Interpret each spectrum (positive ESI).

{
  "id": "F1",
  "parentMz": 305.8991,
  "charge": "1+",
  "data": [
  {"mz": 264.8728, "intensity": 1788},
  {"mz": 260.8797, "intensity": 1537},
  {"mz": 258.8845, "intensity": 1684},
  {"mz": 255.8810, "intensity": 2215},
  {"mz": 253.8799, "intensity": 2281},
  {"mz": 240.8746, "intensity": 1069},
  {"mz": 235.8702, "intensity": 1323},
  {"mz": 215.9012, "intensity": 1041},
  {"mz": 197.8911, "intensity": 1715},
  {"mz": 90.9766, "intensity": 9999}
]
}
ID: Reads as inorganic or metal-containing ion. (p = 0.80). Retention 8.4 min.

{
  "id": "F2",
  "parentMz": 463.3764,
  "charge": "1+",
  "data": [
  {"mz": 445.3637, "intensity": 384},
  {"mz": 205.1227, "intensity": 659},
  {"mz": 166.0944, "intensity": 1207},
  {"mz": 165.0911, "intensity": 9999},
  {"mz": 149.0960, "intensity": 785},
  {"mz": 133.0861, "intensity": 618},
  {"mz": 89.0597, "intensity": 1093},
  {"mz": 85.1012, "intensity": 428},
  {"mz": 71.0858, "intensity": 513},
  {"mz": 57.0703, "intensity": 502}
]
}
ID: Likely formula C29H50O4 ([M+H]+, ion C29H51O4+). (p = 0.90). Retention 6.1 min.
Fragment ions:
  57.0703 C4H9+
  71.0858 C5H11+
  85.1012 C6H13+
  149.0960 C10H13O+
  165.0911 C10H13O2+
  205.1227 C13H17O2+
Chance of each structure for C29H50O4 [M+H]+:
  Cc1c(C)c2c(c(C)c1O)CCC(C)(CCCC(C)CCCC(C)(O)CCCC(C)(C)O)O2: 0.30
  Cc1c(C)c2c(c(C)c1O)CCC(C)(CCCC(C)CC(O)CC(C)CCCC(C)(C)O)O2: 0.07
  CC1=C(C)C(=O)C(CCC(C)(O)CCCC(C)CCCC(C)CCCC(C)CO)=C(C)C1=O: 0.06
  Cc1c(C)c2c(c(C)c1O)CC(OO)C(C)(CCCC(C)CCCC(C)CCCC(C)C)O2: 0.06
  none of these: 0.51

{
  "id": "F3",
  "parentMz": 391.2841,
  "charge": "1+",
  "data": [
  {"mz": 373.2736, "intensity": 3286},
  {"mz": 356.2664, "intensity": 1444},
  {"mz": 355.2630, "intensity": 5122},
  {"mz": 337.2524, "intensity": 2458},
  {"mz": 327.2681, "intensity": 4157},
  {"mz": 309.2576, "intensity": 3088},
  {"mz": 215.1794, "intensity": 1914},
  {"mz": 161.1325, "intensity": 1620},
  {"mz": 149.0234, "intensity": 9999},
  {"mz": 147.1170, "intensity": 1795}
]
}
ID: Likely 12-Ketolithocholic acid, CC(CCC(=O)O)C1CCC2C3CCC4CC(O)CCC4(C)C3CC(=O)C12C or a close isomer (C24H38O4, [M+H]+). (p = 0.75). Retention 4.5 min.
Fragment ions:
  147.1170 C11H15+
  149.0234 C8H5O3+
  161.1325 C12H17+
  215.1794 C16H23+
  309.2576 C23H33+
  327.2681 C23H35O+
  337.2524 C24H33O+
  355.2630 C24H35O2+
  373.2736 C24H37O3+
Chance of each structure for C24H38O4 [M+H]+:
  12-Ketolithocholic acid, CC(CCC(=O)O)C1CCC2C3CCC4CC(O)CCC4(C)C3CC(=O)C12C: 0.28
  3beta-Hydroxy-11-oxo-5beta-cholan-24-oic Acid, CC(CCC(=O)O)C1CCC2C3CCC4CC(O)CCC4(C)C3C(=O)CC12C: 0.12
  3alpha,7beta-Dihydroxy-5beta-chol-22-en-24-oic Acid, CC(C=CC(=O)O)C1CCC2C3C(O)CC4CC(O)CCC4(C)C3CCC12C: 0.06
  7beta-Hydroxy-12-oxo-5beta-cholan-24-oic Acid, CC(CCC(=O)O)C1CCC2C3C(O)CC4CCCCC4(C)C3CC(=O)C12C: 0.05
  none of these: 0.49

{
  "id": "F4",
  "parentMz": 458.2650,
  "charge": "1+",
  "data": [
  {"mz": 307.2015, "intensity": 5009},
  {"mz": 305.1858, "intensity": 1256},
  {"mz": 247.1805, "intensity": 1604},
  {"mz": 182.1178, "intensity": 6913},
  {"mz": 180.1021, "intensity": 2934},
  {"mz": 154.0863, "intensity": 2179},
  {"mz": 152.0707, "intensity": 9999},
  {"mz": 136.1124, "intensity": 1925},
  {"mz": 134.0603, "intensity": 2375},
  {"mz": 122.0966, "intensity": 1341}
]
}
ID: Tentative composition C25H36N3O5+. (p = 0.56). Retention 2.8 min.
Fragment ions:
  122.0966 C8H12N+
  134.0603 C8H8NO+
  136.1124 C9H14N+
  152.0707 C8H10NO2+
  154.0863 C8H12NO2+
  180.1021 C10H14NO2+
  182.1178 C10H16NO2+
  247.1805 C15H23N2O+
  305.1858 C17H25N2O3+
  307.2015 C17H27N2O3+

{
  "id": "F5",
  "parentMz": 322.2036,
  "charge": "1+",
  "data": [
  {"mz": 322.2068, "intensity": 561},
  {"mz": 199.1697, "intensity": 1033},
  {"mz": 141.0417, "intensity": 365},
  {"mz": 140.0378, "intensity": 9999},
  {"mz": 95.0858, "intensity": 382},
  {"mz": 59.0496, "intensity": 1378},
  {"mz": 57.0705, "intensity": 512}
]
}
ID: Likely 2-[dodecanoyl(methyl)amino]ethanesulfonic acid, CCCCCCCCCCCC(=O)N(C)CCS(=O)(=O)O or a close isomer (C15H31NO4S, [M+H]+). (p = 0.73). Retention 4.5 min.
Fragment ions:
  57.0705 C4H9+
  59.0496 C3H7O+
  140.0378 C3H10NO3S+
  199.1697 C12H23O2+
  322.2068 precursor
Chance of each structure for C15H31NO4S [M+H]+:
  2-[dodecanoyl(methyl)amino]ethanesulfonic acid, CCCCCCCCCCCC(=O)N(C)CCS(=O)(=O)O: 0.73
  none of these: 0.27

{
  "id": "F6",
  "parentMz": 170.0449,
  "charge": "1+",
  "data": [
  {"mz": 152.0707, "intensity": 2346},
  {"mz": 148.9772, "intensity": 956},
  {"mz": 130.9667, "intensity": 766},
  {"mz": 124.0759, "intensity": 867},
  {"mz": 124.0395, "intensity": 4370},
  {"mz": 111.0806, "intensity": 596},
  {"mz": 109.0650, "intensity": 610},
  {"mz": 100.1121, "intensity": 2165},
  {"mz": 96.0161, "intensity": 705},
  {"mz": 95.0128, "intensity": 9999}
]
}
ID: Tentatively N-(2-furoyl)glycine, O=C(O)CNC(=O)c1ccco1 (C7H7NO4, [M+H]+). (p = 0.55). Retention 0.6 min.
Fragment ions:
  95.0128 C5H3O2+
  124.0395 C6H6NO2+
Chance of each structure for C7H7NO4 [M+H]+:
  N-(2-furoyl)glycine, O=C(O)CNC(=O)c1ccco1: 0.55
  none of these: 0.45

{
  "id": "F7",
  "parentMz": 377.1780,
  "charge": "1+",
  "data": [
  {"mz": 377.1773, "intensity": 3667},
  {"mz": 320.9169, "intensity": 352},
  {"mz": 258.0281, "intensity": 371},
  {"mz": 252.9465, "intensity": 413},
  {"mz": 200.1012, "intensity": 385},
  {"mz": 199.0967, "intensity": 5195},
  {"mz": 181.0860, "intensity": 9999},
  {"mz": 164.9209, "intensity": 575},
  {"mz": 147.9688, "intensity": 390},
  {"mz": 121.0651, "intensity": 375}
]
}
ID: Tentative formulas, best first: C15H30NaO9+ (score 0.13, explains 50%); C21H29O4S+ (score 0.12, explains 50%). Retention 1.5 min.

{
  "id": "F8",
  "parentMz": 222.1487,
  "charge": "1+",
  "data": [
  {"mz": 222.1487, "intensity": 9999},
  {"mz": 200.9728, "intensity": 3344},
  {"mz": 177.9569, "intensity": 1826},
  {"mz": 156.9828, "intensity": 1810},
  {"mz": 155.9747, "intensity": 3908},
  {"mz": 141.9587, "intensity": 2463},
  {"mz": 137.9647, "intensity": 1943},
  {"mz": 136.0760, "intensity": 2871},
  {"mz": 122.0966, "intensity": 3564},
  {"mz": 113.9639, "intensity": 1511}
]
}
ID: The ion is C13H20NO2+. Retention 1.3 min.

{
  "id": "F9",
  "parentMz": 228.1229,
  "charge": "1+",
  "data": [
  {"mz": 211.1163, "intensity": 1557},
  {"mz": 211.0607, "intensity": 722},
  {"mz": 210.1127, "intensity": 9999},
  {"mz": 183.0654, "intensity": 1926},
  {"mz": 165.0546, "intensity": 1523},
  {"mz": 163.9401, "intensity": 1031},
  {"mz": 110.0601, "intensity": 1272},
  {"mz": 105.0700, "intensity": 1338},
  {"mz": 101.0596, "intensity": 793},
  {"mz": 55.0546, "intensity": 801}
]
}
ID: The ion is C11H18NO4+. A better scan would help confirm this. (p = 0.97). Retention 1.6 min.
Fragment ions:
  55.0546 C4H7+
  101.0596 C5H9O2+
  105.0700 C8H9+
  110.0601 C6H8NO+
  165.0546 C9H9O3+
  183.0654 C9H11O4+
  210.1127 C11H16NO3+

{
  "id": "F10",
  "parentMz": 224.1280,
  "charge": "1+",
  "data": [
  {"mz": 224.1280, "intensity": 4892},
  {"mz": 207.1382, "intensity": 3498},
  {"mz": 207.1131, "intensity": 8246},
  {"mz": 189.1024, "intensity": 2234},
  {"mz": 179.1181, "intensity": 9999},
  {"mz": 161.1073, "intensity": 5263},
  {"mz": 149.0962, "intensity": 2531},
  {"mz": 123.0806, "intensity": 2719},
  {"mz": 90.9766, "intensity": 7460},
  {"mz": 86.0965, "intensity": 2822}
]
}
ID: Tentative composition C12H18NO3+. (p = 0.73). Retention 2.2 min.
Fragment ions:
  123.0806 C8H11O+
  149.0962 C10H13O+
  224.1280 precursor

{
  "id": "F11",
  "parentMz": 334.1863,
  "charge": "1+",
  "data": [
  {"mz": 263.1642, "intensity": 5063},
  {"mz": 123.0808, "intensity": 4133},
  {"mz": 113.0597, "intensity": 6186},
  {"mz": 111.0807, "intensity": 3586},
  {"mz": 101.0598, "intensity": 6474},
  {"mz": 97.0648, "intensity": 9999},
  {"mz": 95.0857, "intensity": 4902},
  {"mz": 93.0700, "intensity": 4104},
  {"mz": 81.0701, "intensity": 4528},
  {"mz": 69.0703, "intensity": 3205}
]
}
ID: Likely formula C15H24O7 ([M+NH4]+, ion C15H28NO7+). (p = 0.85). Retention 3.8 min.
Fragment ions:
  69.0703 C5H9+
  81.0701 C6H9+
  93.0700 C7H9+
  95.0857 C7H11+
  97.0648 C6H9O+
  101.0598 C5H9O2+
  111.0807 C7H11O+
  113.0597 C6H9O2+
  123.0808 C8H11O+
Chance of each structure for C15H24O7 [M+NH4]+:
  CC1(C)OCC(C2OC(C)(C)OC2C2OC(C)(C)OC2=O)O1: 0.11
  none of these: 0.89

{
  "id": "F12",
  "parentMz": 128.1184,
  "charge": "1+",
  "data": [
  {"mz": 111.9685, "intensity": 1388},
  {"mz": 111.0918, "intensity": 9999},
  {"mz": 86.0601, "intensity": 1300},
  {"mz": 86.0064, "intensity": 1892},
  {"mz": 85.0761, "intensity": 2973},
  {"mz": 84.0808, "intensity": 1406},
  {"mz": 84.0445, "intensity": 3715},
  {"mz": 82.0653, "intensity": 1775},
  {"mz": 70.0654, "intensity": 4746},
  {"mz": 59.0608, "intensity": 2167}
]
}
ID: Likely formula C6H13N3 ([M+H]+, ion C6H14N3+). (p = 0.79). Retention 6.6 min.
Fragment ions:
  59.0608 C2H7N2+
  70.0654 C4H8N+
  82.0653 C5H8N+
  84.0808 C5H10N+
  85.0761 C4H9N2+
  111.0918 C6H11N2+

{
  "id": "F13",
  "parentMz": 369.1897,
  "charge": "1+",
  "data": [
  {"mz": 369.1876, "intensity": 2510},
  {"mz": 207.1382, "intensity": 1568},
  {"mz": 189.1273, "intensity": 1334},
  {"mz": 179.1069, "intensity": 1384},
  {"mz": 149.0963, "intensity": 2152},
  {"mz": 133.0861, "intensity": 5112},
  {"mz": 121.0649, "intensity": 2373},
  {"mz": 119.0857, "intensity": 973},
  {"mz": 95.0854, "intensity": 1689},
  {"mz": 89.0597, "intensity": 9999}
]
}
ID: Tentative formulas, best first: C19H29O7+ (score 0.33, explains 90%). Mass differences fit C6H10O5 to 207.1382, C6H12O6 to 189.1273. Fragments with one fitting formula: 149.0963 C10H13O+, 133.0861 C6H13O3+, 121.0649 C8H9O+, 119.0857 C9H11+, 95.0854 C7H11+, 89.0597 C4H9O2+. Retention 2.4 min.

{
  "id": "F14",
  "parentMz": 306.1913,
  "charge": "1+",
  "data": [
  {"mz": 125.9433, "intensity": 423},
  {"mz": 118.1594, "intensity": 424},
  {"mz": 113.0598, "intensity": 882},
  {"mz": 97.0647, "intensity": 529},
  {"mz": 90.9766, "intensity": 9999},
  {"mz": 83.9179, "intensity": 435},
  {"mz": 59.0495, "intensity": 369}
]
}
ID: Tentative composition C14H28NO6+. This spectrum alone may not be enough to confirm it. Some main peaks are unassigned, so the spectrum may be mixed. Retention 7.1 min.

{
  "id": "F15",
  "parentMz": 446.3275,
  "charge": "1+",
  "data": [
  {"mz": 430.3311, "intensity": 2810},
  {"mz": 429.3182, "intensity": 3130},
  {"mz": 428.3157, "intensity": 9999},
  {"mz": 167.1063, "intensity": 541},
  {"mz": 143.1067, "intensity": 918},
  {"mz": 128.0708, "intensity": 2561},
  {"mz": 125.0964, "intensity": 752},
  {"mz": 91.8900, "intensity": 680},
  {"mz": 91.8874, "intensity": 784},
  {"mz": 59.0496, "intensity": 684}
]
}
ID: Tentative composition C27H44NO4+. (p = 0.89). Retention 3.5 min.
Fragment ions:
  59.0496 C3H7O+
  125.0964 C8H13O+
  128.0708 C6H10NO2+
  143.1067 C8H15O2+
  167.1063 C10H15O2+
  428.3157 C27H42NO3+

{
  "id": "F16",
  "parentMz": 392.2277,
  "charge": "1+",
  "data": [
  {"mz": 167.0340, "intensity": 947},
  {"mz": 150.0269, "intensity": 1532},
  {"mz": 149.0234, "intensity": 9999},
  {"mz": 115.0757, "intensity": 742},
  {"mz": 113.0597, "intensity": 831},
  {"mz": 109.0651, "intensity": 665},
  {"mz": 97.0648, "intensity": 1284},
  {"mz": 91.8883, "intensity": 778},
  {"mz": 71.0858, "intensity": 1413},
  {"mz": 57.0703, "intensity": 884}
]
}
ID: Tentative composition C18H34NO8+. (p = 0.76). Retention 7.4 min.
Fragment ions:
  57.0703 C4H9+
  71.0858 C5H11+
  97.0648 C6H9O+
  109.0651 C7H9O+
  113.0597 C6H9O2+
  115.0757 C6H11O2+
  149.0234 C8H5O3+
  167.0340 C8H7O4+

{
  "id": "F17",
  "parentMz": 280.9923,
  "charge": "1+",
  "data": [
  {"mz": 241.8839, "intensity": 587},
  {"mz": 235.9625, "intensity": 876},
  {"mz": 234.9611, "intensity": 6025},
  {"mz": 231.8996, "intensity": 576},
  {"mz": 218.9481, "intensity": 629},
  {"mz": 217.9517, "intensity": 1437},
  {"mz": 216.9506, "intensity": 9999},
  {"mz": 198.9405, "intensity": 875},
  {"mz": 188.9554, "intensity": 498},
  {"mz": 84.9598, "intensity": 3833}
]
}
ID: Reads as inorganic or metal-containing ion. (p = 0.80). Retention 8.5 min.

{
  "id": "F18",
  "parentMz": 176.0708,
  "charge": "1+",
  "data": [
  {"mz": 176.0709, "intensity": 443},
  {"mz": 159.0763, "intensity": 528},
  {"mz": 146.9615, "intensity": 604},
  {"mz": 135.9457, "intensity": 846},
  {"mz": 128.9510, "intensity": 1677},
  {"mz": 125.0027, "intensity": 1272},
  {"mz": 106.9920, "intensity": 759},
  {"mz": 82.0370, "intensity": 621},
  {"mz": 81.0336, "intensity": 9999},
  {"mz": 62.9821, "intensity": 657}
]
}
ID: Tentative composition C10H10NO2+. (p = 0.50). Retention 0.6 min.
Fragment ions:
  81.0336 C5H5O+
  176.0709 precursor

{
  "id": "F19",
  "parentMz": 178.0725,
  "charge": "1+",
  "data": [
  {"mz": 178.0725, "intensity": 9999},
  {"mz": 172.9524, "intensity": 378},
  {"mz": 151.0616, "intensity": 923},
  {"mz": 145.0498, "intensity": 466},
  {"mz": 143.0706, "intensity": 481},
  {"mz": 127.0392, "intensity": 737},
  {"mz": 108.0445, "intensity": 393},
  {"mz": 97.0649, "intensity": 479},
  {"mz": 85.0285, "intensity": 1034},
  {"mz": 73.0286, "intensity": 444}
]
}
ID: Mass differences fit HCN to 151.0616. Fragments with one fitting formula: 151.0616 C6H7N4O+, 145.0498 C6H9O4+, 108.0445 C6H6NO+, 97.0649 C6H9O+, 85.0285 C4H5O2+, 73.0286 C3H5O2+. Retention 0.5 min.

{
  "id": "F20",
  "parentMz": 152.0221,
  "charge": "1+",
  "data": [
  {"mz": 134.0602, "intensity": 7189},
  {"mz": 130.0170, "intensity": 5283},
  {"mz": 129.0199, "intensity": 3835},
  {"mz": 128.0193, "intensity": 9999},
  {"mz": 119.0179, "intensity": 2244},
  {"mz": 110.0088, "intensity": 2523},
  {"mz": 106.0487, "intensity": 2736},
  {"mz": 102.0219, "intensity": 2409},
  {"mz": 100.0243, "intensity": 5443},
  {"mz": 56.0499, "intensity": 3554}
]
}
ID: Unassigned. Retention 0.3 min.

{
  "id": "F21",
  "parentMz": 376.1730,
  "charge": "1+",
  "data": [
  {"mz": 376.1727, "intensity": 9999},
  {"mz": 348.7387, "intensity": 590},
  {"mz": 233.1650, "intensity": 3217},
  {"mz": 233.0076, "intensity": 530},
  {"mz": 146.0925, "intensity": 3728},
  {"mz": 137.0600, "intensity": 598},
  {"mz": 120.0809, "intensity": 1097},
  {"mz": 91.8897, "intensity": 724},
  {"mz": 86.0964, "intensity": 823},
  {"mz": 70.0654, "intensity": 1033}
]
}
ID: The ion is C18H27NNaO6+. Another ion of the same compound would help confirm this. Retention 2.3 min.

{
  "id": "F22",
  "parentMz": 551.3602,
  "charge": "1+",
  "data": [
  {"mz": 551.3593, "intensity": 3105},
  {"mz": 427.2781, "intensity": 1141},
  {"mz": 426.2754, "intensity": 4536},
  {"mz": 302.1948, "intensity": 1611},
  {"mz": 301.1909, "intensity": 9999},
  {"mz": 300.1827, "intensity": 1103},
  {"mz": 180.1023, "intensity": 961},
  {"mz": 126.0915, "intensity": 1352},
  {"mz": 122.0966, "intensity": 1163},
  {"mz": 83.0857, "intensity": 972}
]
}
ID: Tentative composition C32H47N4O4+. (p = 0.50). Retention 3.8 min.
Fragment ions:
  83.0857 C6H11+
  122.0966 C8H12N+
  126.0915 C7H12NO+
  180.1023 C10H14NO2+
  300.1827 C18H24N2O2+•
  301.1909 C18H25N2O2+
  426.2754 C25H36N3O3+
  551.3593 precursor

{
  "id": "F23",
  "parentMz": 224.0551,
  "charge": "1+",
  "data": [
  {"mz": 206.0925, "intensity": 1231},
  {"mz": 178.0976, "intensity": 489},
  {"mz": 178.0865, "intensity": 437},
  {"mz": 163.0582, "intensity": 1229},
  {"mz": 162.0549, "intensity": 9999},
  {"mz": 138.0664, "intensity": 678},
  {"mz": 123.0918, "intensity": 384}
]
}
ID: Likely formula C10H9NO5 ([M+H]+, ion C10H10NO5+). A better scan would help confirm this. (p = 0.88). Retention 0.5 min.
Fragment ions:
  162.0549 C9H8NO2+
Chance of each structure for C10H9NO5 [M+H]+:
  2,3-dihydro-3,5-dihydroxy-2-oxo-3-indoleacetic acid, O=C(O)CC1(O)C(=O)Nc2ccc(O)cc21: 0.36
  CC1(OC(=O)O)CC2=CC(=O)C(=O)C=C2N1: 0.04
  4,6-dihydroxy-2-oxo-1,3-dihydroquinoline-4-carboxylic acid, O=C1CC(O)(C(=O)O)c2cc(O)ccc2N1: 0.03
  none of these: 0.57

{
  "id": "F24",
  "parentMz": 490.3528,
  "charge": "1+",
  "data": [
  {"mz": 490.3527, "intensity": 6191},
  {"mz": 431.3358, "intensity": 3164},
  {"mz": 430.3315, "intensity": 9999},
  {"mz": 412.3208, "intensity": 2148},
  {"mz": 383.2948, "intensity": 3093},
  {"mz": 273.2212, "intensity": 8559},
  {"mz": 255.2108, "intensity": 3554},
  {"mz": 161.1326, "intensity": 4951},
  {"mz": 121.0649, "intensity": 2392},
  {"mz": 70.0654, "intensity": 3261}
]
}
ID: Likely formula C29H47NO5 ([M+H]+, ion C29H48NO5+). (p = 0.88). Retention 3.7 min.
Fragment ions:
  70.0654 C4H8N+
  121.0649 C8H9O+
  161.1326 C12H17+
  255.2108 C19H27+
  273.2212 C19H29O+
  383.2948 C26H39O2+
  412.3208 C27H42NO2+
  430.3315 C27H44NO3+
  490.3527 precursor
Chance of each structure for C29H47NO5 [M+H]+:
  CC(=O)OC1CC(CO)CNC12OC1CC3C4CCC5CC(O)CCC5(C)C4CCC3(C)C1C2C (in silico): 0.15
  CC(=O)OC1CCC2(C)C(CCC3C2CCC2(C)C3CC3OC4(NCC(CO)CC4O)C(C)C32)C1 (in silico): 0.03
  none of these: 0.82

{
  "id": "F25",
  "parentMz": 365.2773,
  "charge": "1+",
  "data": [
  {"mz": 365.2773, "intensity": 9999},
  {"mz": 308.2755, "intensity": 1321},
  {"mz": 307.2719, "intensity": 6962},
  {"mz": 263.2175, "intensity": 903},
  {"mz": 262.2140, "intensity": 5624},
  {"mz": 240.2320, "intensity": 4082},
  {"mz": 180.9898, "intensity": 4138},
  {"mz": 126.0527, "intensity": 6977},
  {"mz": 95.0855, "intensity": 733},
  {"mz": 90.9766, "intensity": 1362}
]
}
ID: Likely Lauramidopropyl betaine, CCCCCCCCCCCC(=O)NCCC[N+](C)(C)CC(=O)[O-] or a close isomer (C19H38N2O3, [M+Na]+). (p = 0.86). Retention 4.2 min.
Fragment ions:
  95.0855 C7H11+
  126.0527 C4H9NNaO2+
  240.2320 C15H30NO+
  262.2140 C15H29NNaO+
  307.2719 C17H36N2NaO+
  365.2773 precursor
Chance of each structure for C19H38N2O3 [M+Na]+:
  Lauramidopropyl betaine, CCCCCCCCCCCC(=O)NCCC[N+](C)(C)CC(=O)[O-]: 0.86
  none of these: 0.14

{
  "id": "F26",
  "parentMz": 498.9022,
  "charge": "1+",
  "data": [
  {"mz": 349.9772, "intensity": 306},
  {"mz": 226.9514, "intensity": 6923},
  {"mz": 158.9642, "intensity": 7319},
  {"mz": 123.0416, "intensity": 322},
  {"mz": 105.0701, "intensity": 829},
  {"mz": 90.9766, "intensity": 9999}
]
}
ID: Probably not a sample metabolite as such: salt cluster ion, C7H3O10F6Na6+. (p = 0.96). Retention 7.3 min.

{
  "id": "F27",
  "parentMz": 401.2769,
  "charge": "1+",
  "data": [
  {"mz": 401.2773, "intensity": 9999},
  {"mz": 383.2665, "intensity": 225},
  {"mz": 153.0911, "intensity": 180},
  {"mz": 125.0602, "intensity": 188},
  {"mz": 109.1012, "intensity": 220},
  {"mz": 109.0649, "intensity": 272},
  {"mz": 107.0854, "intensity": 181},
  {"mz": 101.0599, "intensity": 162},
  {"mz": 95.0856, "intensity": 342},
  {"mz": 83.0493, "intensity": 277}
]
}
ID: Tentative composition C22H38N2NaO3+. Another ion of the same compound would help confirm this. (p = 0.72). Retention 3.9 min.
Fragment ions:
  83.0493 C5H7O+
  95.0856 C7H11+
  101.0599 C5H9O2+
  107.0854 C8H11+
  109.0649 C7H9O+
  109.1012 C8H13+
  125.0602 C7H9O2+
  153.0911 C9H13O2+
  383.2665 C22H36N2NaO2+
  401.2773 precursor

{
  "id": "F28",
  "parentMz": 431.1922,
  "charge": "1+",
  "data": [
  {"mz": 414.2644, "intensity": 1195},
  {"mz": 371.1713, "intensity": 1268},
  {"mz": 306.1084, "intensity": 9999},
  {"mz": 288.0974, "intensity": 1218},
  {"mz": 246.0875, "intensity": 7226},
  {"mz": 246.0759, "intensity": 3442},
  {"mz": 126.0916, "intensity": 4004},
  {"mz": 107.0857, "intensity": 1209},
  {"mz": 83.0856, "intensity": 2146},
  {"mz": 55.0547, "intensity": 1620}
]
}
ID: Tentative formulas, best first: C21H27N4O6+ (score 0.53, explains 88%). If right, neutral C21H26N4O6, [M+H]+. If C21H27N4O6+: main product ions: 371.1713 C19H23N4O4+, 306.1084 C14H16N3O5+, 288.0974 C14H14N3O4+, 246.0875 C12H12N3O3+, 246.0759 C13H12NO4+, 126.0916 C7H12NO+, 107.0857 C8H11+, 83.0856 C6H11+, 55.0547 C4H7+. Mass differences fit C2H4O2 to 371.1713. Retention 3.3 min.

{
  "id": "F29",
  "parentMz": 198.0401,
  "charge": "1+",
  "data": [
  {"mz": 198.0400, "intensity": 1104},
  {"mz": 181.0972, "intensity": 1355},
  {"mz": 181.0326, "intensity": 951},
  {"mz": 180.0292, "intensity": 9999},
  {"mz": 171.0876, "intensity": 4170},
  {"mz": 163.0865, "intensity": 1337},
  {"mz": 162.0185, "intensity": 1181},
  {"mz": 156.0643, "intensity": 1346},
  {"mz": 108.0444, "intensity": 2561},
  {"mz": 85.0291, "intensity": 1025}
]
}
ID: Tentative composition C8H8NO5+. (p = 0.81). Retention 0.5 min.
Fragment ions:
  85.0291 C4H5O2+
  108.0444 C6H6NO+
  180.0292 C8H6NO4+
  198.0400 precursor
Chance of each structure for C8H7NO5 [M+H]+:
  Ichiba acid, Cc1ncc(C(=O)O)c(C(=O)O)c1O: 0.14
  none of these: 0.86

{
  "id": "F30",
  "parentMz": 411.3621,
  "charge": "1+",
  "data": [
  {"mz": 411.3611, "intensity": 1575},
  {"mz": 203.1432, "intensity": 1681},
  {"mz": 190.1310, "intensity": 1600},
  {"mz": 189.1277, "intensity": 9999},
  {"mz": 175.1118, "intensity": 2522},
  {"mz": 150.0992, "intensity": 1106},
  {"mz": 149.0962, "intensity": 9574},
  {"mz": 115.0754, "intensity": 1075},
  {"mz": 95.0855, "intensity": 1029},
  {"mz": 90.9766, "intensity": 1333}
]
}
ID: [M+H]+ of C29H46O; a weak lead is CC(C)=CCCC(C)CCCC(C)=CCCC1(C)CCc2cc(C)c(C)c(C)c2O1 or something close to it. Likely class: Prenol lipids. (p = 0.51). Retention 5.3 min.
Fragment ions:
  95.0855 C7H11+
  149.0962 C10H13O+
  175.1118 C12H15O+
  189.1277 C13H17O+
  203.1432 C14H19O+
  411.3611 precursor
Chance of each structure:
  CC(C)=CCCC(C)CCCC(C)=CCCC1(C)CCc2cc(C)c(C)c(C)c2O1 as [M+H]+: 0.09
  CC(C)=CCCC(C)CCCC(C)CCCC1(C)CCc2c(C)c(O)c(C)c(C)c2O1 as [M+H-H2O]+: 0.06
  CC(C)=CCCC(C)CCCC(C)=CCCC1(C)CCc2c(C)cc(C)c(C)c2O1 as [M+H]+ (in silico): 0.03
  none of these: 0.82

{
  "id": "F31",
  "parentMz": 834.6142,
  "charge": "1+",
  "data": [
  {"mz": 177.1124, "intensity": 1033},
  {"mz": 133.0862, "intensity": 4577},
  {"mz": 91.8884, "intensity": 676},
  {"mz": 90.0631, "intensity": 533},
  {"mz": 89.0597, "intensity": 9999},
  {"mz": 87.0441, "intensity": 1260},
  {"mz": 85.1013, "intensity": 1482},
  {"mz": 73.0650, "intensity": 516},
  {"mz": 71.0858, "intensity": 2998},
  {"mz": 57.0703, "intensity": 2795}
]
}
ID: Likely formula C41H84O15 ([M+NH4]+, ion C41H88NO15+). (p = 0.81). Retention 6.0 min.
Fragment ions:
  57.0703 C4H9+
  71.0858 C5H11+
  73.0650 C4H9O+
  85.1013 C6H13+
  87.0441 C4H7O2+
  89.0597 C4H9O2+
  133.0862 C6H13O3+
  177.1124 C8H17O4+
Chance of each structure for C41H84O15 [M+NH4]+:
  CCCCCCCCCCCCCOCCOCCOCCOCCOCCOCCOCCOCCOCCOCCOCCOCCOCCOCCO: 0.28
  CC(C)CCCCCCCCCCOCCOCCOCCOCCOCCOCCOCCOCCOCCOCCOCCOCCOCCOCCO: 0.06
  none of these: 0.66

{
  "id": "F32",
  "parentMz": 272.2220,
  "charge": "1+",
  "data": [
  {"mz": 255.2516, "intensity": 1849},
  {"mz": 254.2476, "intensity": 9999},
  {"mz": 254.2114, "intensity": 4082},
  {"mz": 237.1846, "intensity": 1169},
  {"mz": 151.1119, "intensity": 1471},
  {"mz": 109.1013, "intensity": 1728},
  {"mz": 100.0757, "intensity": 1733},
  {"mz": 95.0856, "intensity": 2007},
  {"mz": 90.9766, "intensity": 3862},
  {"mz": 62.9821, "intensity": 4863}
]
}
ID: The ion is C15H30NO3+. A better scan would help confirm this. Some main peaks are unassigned, so the spectrum may be mixed. Retention 4.4 min.

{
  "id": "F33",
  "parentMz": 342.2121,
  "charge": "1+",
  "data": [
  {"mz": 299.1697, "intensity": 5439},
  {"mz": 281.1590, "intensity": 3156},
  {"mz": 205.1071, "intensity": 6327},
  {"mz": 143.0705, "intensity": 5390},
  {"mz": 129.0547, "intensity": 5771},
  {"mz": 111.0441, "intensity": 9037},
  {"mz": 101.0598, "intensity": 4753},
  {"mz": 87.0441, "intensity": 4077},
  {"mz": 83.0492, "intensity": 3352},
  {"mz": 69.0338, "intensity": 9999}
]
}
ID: Tentative formulas, best first: C14H32NO8+ (score 0.86, explains 93%). If C14H32NO8+: assigned ions: 299.1697 C12H27O8+, 281.1590 C12H25O7+, 143.0705 C7H11O3+, 129.0547 C6H9O3+, 111.0441 C6H7O2+, 101.0598 C5H9O2+, 87.0441 C4H7O2+, 83.0492 C5H7O+, 69.0338 C4H5O+. Retention 0.4 min.

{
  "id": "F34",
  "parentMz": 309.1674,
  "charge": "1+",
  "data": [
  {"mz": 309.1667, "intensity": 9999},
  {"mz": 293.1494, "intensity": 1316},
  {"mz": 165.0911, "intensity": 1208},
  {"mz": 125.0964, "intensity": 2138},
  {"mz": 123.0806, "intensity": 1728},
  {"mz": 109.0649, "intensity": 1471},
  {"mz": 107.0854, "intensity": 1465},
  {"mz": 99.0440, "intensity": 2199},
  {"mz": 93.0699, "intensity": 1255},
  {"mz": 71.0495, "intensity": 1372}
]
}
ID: Tentative composition C15H26NaO5+. A better scan would help confirm this. (p = 0.77). Retention 2.7 min.
Fragment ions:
  71.0495 C4H7O+
  93.0699 C7H9+
  99.0440 C5H7O2+
  107.0854 C8H11+
  109.0649 C7H9O+
  123.0806 C8H11O+
  125.0964 C8H13O+
  165.0911 C10H13O2+
  309.1667 precursor

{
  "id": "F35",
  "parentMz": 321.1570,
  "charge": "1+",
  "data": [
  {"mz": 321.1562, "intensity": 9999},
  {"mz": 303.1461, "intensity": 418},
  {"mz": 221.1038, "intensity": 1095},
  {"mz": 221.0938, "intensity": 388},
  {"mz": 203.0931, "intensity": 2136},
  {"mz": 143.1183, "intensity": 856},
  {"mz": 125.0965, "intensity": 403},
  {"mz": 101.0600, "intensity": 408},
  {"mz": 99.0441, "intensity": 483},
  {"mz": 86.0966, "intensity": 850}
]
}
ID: Mass differences fit H2O to 303.1461. Fragments with one fitting formula: 143.1183 C7H15N2O+, 125.0965 C8H13O+, 101.0600 C5H9O2+, 99.0441 C5H7O2+, 86.0966 C5H12N+. Retention 2.2 min.
